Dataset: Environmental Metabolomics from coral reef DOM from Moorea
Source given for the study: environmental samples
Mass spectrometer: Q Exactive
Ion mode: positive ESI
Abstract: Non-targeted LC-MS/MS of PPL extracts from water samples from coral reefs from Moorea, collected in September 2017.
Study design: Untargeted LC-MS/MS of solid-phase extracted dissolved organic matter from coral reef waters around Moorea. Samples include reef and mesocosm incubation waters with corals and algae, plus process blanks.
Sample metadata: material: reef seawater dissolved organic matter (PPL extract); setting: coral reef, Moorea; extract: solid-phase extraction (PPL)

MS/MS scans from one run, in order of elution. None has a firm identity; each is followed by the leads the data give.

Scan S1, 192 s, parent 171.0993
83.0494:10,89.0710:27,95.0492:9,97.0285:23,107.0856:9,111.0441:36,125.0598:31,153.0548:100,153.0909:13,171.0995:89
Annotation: Fragments with one fitting formula: 125.0598 C7H9O2+, 111.0441 C6H7O2+, 97.0285 C5H5O2+, 95.0492 C6H7O+. No confident formula. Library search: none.

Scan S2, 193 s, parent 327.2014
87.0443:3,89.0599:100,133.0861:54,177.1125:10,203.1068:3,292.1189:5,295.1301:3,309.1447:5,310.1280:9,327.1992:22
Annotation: Fragments with one fitting formula: 133.0861 C6H13O3+, 89.0599 C4H9O2+. Commonly read as 133.0861 (polyethylene glycol unit), 89.0599 (polyethylene glycol unit), though other structures fit. No confident formula. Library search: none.

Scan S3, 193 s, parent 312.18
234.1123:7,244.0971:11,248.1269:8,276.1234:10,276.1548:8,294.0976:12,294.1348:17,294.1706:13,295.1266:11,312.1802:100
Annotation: No confident formula. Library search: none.

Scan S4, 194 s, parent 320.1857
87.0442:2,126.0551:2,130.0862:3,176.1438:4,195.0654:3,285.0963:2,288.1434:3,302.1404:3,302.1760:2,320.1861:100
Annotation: Fragments with one fitting formula: 130.0862 C6H12NO2+, 126.0551 C6H8NO2+, 87.0442 C4H7O2+. No confident formula. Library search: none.

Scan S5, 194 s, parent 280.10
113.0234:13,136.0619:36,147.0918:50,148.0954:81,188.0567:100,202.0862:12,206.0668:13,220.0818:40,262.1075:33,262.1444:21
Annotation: Fragments with one fitting formula: 136.0619 C5H6N5+, 113.0234 C5H5O3+. Commonly read as 136.0619 (protonated adenine), though other structures fit. No confident formula. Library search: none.

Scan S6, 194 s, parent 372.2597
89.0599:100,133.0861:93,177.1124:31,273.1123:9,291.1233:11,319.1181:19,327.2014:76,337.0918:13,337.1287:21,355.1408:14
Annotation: Fragments with one fitting formula: 133.0861 C6H13O3+, 89.0599 C4H9O2+. Commonly read as 133.0861 (polyethylene glycol unit), 89.0599 (polyethylene glycol unit), though other structures fit. No confident formula. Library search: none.

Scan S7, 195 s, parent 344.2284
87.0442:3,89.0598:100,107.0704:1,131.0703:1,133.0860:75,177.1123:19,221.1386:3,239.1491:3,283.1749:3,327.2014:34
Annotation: Fragments with one fitting formula: 133.0860 C6H13O3+, 89.0598 C4H9O2+. Commonly read as 133.0860 (polyethylene glycol unit), 89.0598 (polyethylene glycol unit), though other structures fit. No confident formula. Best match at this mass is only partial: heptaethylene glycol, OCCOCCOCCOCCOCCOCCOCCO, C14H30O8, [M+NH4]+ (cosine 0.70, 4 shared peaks).

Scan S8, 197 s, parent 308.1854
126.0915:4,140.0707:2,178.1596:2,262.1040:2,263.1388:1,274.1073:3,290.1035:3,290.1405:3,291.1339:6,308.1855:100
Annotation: Fragments with one fitting formula: 140.0707 C7H10NO2+, 126.0915 C7H12NO+. No confident formula. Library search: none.

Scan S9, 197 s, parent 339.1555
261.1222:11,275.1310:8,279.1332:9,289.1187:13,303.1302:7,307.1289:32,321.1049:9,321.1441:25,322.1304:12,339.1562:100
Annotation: No confident formula. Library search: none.

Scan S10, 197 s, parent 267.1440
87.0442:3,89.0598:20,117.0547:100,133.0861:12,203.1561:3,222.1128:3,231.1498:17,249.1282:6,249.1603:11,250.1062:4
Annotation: Fragments with one fitting formula: 133.0861 C6H13O3+, 117.0547 C5H9O3+, 89.0598 C4H9O2+. Commonly read as 89.0598 (polyethylene glycol unit), though other structures fit. No confident formula. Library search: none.

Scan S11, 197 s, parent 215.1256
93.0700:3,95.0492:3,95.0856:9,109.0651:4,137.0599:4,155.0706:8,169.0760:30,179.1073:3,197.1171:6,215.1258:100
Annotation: Fragments with one fitting formula: 155.0706 C8H11O3+. No confident formula. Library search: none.

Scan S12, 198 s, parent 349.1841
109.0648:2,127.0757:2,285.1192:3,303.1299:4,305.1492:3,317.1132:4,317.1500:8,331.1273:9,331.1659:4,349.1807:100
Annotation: Fragments with one fitting formula: 127.0757 C7H11O2+, 109.0648 C7H9O+. No confident formula. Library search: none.

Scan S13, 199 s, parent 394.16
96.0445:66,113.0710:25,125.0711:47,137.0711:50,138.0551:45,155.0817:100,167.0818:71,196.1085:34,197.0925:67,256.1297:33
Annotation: Fragments with one fitting formula: 167.0818 C8H11N2O2+, 155.0817 C7H11N2O2+, 138.0551 C7H8NO2+, 137.0711 C7H9N2O+, 125.0711 C6H9N2O+, 113.0710 C5H9N2O+, 96.0445 C5H6NO+. No confident formula. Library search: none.

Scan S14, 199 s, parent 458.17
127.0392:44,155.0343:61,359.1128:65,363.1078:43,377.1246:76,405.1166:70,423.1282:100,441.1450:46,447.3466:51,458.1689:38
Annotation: Fragments with one fitting formula: 155.0343 C7H7O4+, 127.0392 C6H7O3+. No confident formula. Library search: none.

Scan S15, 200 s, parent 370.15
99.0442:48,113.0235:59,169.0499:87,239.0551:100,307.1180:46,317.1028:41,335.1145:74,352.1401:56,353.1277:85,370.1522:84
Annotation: Fragments with one fitting formula: 169.0499 C8H9O4+, 113.0235 C5H5O3+, 99.0442 C5H7O2+. No confident formula. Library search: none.

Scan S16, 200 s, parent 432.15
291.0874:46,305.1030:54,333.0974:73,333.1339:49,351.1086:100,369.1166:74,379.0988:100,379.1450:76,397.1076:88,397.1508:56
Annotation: No confident formula. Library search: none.

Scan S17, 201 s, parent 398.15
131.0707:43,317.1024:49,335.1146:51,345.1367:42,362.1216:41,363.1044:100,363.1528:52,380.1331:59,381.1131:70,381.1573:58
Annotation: Fragments with one fitting formula: 131.0707 C6H11O3+. No confident formula. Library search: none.

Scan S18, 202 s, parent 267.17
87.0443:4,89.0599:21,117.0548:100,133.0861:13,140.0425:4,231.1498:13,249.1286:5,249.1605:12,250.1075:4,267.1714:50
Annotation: Fragments with one fitting formula: 133.0861 C6H13O3+, 117.0548 C5H9O3+, 89.0599 C4H9O2+. Commonly read as 89.0599 (polyethylene glycol unit), though other structures fit. No confident formula. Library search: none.

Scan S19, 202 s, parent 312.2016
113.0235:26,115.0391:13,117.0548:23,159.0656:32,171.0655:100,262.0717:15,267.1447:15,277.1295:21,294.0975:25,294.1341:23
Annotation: No confident formula. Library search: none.

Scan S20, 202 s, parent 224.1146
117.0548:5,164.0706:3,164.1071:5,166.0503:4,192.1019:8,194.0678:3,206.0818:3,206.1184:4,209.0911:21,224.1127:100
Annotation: Fragments with one fitting formula: 164.1071 C10H14NO+, 117.0548 C5H9O3+. No confident formula. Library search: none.

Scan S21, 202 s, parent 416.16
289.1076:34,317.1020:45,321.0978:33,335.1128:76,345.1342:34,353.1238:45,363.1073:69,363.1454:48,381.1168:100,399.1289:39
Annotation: No confident formula. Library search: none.

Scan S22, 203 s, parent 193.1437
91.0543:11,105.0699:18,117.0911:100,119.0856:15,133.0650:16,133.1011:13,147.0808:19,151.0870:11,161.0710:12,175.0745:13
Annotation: Fragments with one fitting formula: 117.0911 C6H13O2+. No confident formula. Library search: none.

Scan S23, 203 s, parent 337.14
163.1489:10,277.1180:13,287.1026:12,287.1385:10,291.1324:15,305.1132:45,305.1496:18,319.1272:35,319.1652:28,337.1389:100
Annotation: Fragments with one fitting formula: 163.1489 C12H19+. No confident formula. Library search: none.

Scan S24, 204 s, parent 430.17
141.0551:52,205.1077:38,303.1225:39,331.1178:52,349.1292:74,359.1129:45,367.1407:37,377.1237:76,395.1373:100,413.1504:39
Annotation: Fragments with one fitting formula: 141.0551 C7H9O3+. No confident formula. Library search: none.

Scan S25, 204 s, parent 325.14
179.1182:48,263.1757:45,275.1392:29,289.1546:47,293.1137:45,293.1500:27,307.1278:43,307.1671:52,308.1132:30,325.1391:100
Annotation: No confident formula. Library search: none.

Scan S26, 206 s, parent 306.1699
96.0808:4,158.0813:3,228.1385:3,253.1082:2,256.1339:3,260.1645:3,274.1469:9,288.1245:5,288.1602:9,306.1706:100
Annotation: Fragments with one fitting formula: 158.0813 C7H12NO3+, 96.0808 C6H10N+. No confident formula. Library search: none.

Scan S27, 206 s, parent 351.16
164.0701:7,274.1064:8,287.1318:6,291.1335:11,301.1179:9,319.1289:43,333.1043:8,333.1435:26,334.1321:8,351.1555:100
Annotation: No confident formula. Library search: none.

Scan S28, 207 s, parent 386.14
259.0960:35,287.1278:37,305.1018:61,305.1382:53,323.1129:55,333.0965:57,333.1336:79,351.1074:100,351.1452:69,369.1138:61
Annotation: No confident formula. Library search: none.

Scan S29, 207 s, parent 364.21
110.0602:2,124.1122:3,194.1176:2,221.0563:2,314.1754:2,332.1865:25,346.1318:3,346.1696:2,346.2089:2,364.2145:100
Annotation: Fragments with one fitting formula: 124.1122 C8H14N+, 110.0602 C6H8NO+. No confident formula. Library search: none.

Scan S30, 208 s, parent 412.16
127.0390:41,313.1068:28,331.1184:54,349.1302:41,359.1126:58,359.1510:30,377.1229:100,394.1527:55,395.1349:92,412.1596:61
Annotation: Fragments with one fitting formula: 127.0390 C6H7O3+. No confident formula. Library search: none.
